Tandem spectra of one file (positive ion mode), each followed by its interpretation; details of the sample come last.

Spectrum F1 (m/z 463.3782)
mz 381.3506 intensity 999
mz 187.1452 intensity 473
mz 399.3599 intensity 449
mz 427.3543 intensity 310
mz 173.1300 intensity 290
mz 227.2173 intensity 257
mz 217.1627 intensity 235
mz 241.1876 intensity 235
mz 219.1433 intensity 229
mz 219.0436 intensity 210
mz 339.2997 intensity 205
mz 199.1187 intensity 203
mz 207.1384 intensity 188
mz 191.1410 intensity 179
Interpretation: Tentative composition C29H51O4+. Some main peaks are unassigned, so the spectrum may be mixed. Observed at 7.7 min.

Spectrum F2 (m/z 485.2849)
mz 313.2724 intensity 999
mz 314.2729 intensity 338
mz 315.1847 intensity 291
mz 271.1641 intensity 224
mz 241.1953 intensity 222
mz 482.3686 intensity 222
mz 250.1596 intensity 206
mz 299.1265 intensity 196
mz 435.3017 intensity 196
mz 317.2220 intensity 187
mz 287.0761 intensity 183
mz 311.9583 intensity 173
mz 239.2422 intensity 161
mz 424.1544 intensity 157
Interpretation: Tentative composition C22H46O9P+. This scan alone may not settle the call. Some main peaks are unassigned, so the spectrum may be mixed. Observed at 6.6 min.

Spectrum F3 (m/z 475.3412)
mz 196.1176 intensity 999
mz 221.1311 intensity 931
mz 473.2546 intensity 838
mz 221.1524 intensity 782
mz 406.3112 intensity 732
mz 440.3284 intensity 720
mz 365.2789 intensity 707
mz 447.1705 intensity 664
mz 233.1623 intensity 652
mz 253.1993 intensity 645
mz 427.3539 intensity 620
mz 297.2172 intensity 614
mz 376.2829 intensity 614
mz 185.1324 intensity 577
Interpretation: Tentative composition C29H47O5+. Some main peaks are unassigned, so the spectrum may be mixed. Observed at 5.6 min.

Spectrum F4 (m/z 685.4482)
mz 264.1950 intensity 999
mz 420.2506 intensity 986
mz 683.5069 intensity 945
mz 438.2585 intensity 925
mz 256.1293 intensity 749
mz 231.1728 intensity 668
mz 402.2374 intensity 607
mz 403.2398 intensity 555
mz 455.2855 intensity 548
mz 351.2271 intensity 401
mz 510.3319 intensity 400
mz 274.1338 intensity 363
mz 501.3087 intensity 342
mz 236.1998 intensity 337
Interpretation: Tentative composition C33H61N6O9+. Estimated probability 0.57. Observed at 6.7 min.
Peak formulas, by exact mass: 231.1728: C14H21N3+• | 236.1998: C15H26NO+ | 256.1293: C11H18N3O4+ | 264.1950: C16H26NO2+ | 274.1338: C18H16N3+ | 351.2271: C19H31N2O4+ | 402.2374: C19H34N2O7+• | 403.2398: C14H35N4O9+ | 438.2585: C22H36N3O6+ | 455.2855: C22H39N4O6+ | 510.3319: C30H44N3O4+
Candidates for C33H57N5O9 [M+NH4]+, with the chance of each: Stephensiolide F, CCCCCCC=CCCCC(=O)NC1C(=O)NC(CO)C(=O)NC(CO)C(=O)NC(C(C)C)C(=O)NC(C(C)CC)C(=O)OC1C (0.37) | not listed (0.63)

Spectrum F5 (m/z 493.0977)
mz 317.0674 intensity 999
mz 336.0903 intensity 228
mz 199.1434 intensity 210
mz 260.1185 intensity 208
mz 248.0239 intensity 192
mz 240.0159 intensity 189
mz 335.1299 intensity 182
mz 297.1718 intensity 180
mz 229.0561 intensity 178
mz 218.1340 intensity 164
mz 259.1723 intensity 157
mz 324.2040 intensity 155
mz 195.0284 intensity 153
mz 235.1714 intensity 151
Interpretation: The ion is C22H21O13+. This scan alone may not settle the call. Some main peaks are unassigned, so the spectrum may be mixed. Observed at 3.6 min.

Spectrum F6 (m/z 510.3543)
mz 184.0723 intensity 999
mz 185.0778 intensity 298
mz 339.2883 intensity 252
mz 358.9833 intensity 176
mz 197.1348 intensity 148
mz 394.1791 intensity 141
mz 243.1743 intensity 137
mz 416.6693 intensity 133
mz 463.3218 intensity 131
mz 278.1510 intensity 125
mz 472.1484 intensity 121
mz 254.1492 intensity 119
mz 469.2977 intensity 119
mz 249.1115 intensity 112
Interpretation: C25H53NO7P+; most likely C25H52NO7P as [M+H]+. No structure assigned. Observed at 6.8 min.

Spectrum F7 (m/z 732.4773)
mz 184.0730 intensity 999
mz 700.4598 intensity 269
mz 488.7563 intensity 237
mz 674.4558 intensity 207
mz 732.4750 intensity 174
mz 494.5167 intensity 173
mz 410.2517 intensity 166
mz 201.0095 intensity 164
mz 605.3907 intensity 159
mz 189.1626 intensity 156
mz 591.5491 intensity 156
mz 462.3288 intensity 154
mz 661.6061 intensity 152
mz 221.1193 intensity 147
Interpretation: Tentative composition C38H71NO10P+. This scan alone may not settle the call. Observed at 7.4 min.

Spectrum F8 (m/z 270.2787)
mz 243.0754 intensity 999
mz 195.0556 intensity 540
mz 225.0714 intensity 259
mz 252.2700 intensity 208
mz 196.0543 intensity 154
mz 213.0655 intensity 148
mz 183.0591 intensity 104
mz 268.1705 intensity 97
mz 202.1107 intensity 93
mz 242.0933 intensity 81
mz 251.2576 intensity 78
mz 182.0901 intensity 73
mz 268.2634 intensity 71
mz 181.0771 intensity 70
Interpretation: Tentative composition C17H36NO+. This scan alone may not settle the call. Some main peaks are unassigned, so the spectrum may be mixed. Observed at 4.3 min.

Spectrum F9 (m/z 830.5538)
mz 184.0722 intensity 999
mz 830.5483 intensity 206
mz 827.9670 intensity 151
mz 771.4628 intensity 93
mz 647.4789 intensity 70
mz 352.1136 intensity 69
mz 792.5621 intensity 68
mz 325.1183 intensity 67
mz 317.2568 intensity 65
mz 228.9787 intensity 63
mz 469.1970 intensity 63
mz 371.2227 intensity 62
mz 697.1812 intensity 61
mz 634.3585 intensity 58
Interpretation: Tentative composition C44H81NO11P+. Estimated probability 0.81. Observed at 7.5 min.
Peak formulas, by exact mass: 184.0722: C5H15NO4P+ | 325.1183: C16H22O5P+ | 352.1136: C13H23NO8P+ | 371.2227: C23H31O4+ | 647.4789: C39H68O5P+ | 830.5483: C44H81NO11P+ (precursor)

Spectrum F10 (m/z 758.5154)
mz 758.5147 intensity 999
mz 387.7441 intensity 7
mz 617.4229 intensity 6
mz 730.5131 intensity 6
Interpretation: The ion is C38H69N7NaO7+. This ion alone may not settle the call. Observed at 6.6 min.

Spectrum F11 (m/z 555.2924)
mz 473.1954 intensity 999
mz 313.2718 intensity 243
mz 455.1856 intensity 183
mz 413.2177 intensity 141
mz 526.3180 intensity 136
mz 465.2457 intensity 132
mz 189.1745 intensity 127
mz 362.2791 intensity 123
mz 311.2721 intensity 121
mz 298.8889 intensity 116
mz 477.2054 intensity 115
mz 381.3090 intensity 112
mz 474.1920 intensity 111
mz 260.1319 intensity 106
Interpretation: Tentative composition C25H48O11P+. This ion alone may not settle the call. Some main peaks are unassigned, so the spectrum may be mixed. Observed at 6.3 min.

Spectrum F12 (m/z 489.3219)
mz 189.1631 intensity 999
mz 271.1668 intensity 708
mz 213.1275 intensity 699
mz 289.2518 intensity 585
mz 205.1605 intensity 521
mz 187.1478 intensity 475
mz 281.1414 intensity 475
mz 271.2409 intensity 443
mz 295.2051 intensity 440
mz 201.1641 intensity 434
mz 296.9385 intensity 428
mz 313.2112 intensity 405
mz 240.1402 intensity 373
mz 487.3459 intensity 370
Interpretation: Tentative composition C29H45O6+. This scan alone may not settle the call. Observed at 5.6 min.

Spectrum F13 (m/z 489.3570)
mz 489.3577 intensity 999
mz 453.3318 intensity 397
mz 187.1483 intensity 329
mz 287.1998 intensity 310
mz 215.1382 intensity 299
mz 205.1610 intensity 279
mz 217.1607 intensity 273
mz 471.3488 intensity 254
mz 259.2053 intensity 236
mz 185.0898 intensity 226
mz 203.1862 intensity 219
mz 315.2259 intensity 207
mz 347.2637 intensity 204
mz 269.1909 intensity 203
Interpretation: The ion is C30H49O5+. Observed at 4.5 min.

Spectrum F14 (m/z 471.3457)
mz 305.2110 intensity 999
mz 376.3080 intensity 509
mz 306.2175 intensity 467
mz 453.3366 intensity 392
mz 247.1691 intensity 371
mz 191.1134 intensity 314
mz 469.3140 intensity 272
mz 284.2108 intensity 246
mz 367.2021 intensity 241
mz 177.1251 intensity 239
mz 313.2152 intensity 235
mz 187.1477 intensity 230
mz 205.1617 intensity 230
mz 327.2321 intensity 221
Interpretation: The ion is C30H47O4+. Some main peaks are unassigned, so the spectrum may be mixed. Observed at 4.4 min.

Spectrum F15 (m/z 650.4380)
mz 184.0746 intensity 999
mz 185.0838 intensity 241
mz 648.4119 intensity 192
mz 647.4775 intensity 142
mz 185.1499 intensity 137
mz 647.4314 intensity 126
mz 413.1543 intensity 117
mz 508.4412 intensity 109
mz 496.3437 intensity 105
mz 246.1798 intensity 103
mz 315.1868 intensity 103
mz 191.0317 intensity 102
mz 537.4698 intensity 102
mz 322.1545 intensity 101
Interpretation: Likely the lipid PC 25:1;O (C33H64NO9P, [M+H]+). Estimated probability 0.74. Observed at 7.5 min.
Peak formulas, by exact mass: 184.0746: C12H10NO+ | 185.0838: C12H11NO+• | 191.0317: C3H12O7P+

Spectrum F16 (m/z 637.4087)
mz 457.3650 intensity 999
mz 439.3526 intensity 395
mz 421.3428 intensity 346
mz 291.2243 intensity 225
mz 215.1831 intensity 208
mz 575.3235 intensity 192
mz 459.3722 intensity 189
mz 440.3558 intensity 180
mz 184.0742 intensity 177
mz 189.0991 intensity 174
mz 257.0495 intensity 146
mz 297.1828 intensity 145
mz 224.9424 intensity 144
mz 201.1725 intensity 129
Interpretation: Tentative composition C39H57O7+. This scan alone may not settle the call. Some main peaks are unassigned, so the spectrum may be mixed. Observed at 7.1 min.

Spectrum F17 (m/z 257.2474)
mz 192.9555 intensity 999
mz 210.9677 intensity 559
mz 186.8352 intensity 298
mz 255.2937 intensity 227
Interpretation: Tentative composition C16H33O2+. Some main peaks are unassigned, so the spectrum may be mixed. Observed at 6.3 min.

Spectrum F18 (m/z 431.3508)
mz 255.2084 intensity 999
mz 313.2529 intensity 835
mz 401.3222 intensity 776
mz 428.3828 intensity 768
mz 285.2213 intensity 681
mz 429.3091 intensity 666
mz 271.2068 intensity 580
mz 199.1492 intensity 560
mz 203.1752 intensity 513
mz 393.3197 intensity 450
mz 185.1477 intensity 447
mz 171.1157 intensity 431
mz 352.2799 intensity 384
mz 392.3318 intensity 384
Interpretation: Tentative composition C28H47O3+. Some main peaks are unassigned, so the spectrum may be mixed. Observed at 7.3 min.

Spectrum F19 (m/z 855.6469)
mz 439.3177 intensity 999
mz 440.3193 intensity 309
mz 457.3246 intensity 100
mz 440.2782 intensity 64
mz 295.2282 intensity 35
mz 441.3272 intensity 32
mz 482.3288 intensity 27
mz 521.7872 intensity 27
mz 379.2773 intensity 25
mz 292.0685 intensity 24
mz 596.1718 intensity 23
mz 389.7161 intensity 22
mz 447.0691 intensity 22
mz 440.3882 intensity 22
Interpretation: Tentative composition C54H88NaO6+. This ion alone may not settle the call. Estimated probability 0.81. Observed at 7.5 min.
Peak formulas, by exact mass: 439.3177: C27H44NaO3+

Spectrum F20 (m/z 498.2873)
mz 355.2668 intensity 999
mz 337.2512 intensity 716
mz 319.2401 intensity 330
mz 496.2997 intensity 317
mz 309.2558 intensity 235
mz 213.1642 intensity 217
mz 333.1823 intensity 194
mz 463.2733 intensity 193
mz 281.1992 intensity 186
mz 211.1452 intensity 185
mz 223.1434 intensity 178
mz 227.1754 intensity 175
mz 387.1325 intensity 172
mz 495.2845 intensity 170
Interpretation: C26H44NO6S+; most likely C26H43NO6S as [M+H]+. No structure assigned. Observed at 4.5 min.

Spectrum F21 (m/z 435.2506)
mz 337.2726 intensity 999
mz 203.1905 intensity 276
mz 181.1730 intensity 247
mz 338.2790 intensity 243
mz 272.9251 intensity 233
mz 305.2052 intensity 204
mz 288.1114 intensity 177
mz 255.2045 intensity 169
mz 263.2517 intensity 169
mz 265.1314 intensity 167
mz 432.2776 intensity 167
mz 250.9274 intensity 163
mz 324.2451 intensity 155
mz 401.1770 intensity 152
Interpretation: Likely the lipid LPA 18:2 (C21H39O7P, [M+H]+). Observed at 6.7 min.

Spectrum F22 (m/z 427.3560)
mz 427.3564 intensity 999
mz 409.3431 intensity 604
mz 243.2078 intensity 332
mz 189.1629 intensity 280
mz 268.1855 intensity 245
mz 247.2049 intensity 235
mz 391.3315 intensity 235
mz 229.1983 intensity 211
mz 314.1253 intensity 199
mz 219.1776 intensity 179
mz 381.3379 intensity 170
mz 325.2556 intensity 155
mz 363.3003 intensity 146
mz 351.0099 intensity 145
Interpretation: Tentative composition C29H47O2+. Some main peaks are unassigned, so the spectrum may be mixed. Observed at 6.5 min.

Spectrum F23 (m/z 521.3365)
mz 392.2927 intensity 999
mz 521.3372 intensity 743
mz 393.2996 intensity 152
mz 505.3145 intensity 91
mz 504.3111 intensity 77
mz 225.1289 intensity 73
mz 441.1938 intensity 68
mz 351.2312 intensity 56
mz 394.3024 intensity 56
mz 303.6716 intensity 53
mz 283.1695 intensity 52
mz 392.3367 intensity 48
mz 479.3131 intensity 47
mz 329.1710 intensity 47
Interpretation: Candidate ion formulas, none certain: C24H49N4O6S+ (score 0.09, explains 74%). Neutral losses: C5H7NO3 to 392.2927. Observed at 4.9 min.

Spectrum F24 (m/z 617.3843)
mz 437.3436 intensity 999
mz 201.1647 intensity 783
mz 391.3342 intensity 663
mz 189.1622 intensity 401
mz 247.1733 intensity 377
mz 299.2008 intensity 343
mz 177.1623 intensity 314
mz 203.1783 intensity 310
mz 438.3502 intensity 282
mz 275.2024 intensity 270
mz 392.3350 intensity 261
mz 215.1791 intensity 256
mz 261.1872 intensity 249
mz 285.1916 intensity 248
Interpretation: Tentative composition C39H53O6+. Observed at 6.5 min.

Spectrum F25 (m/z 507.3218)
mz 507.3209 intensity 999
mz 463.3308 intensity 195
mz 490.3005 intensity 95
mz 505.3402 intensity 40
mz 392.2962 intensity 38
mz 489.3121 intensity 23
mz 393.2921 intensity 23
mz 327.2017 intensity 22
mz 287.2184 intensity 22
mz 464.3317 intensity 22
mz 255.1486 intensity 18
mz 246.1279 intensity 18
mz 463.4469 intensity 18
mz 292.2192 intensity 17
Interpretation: Tentative composition C31H43N2O4+. Estimated probability 0.57. Observed at 4.9 min.
Peak formulas, by exact mass: 246.1279: C18H16N+ | 255.1486: C16H19N2O+ | 392.2962: C27H38NO+ | 463.3308: C30H43N2O2+ | 489.3121: C31H41N2O3+ | 507.3209: C31H43N2O4+ (precursor)

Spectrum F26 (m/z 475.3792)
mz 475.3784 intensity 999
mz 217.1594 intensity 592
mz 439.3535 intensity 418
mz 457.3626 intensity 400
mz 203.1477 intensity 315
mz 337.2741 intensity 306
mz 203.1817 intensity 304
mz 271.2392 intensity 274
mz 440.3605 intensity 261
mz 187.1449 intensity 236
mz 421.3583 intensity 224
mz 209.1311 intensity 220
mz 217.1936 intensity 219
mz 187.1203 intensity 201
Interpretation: Tentative composition C30H51O4+. Some main peaks are unassigned, so the spectrum may be mixed. Observed at 6.2 min.

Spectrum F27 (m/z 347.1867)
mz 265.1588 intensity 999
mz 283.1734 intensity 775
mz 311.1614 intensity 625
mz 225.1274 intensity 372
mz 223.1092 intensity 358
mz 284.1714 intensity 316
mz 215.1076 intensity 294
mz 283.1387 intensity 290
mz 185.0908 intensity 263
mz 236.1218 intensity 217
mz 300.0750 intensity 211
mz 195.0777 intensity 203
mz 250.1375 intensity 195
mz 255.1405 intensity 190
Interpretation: The ion is C20H27O5+. This scan alone may not settle the call. Some main peaks are unassigned, so the spectrum may be mixed. Observed at 3.7 min.

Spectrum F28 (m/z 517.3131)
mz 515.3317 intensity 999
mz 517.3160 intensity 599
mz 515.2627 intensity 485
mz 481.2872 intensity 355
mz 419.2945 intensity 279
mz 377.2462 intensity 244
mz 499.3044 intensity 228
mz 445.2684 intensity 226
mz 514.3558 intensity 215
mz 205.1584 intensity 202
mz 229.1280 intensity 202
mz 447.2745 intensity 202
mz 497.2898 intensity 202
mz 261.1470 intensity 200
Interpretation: Tentative composition C30H45O7+. This scan alone may not settle the call. Some main peaks are unassigned, so the spectrum may be mixed. Observed at 4.7 min.

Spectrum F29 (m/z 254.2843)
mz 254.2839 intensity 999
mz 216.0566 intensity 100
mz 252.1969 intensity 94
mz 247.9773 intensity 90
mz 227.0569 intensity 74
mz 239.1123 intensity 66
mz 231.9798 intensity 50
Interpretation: Tentative composition C17H36N+. May be an in-source fragment. Observed at 6.0 min.

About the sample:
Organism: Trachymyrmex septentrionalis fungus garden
MS platform: maXis
Method: C18 reversed phase, ESI, maXis Q-TOF
Material: fungus garden
Extract: dichloromethane/methanol
Study: NSF T septentrionalis Fungus Gardens Extracts 01
